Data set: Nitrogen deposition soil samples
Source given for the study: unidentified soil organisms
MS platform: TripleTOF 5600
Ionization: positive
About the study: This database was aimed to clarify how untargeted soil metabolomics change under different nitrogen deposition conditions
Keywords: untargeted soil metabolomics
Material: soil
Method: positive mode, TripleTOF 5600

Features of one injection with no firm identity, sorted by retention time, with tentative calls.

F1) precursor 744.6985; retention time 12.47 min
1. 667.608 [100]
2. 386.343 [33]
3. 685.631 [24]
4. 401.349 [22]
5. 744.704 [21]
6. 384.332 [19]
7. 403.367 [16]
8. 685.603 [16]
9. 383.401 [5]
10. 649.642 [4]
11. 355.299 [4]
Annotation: Ranked ion formulas (unconfirmed): C47H90N3O3+ 0.31. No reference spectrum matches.

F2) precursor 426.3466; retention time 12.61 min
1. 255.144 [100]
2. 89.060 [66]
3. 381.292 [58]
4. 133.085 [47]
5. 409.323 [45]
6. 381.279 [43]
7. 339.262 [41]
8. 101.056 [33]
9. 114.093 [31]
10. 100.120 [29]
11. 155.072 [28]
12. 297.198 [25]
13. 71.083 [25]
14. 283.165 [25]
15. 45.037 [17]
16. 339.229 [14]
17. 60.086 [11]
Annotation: By mass alone: 114.093 C6H12NO+, 89.060 C4H9O2+. Formula: undetermined. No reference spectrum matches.

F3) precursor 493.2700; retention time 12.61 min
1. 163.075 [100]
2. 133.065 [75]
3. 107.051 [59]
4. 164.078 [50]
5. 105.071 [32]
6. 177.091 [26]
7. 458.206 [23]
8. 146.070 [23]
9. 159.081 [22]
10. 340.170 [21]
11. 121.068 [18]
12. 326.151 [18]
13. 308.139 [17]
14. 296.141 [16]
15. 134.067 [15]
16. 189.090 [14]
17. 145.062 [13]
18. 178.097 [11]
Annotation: Formula: undetermined. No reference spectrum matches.
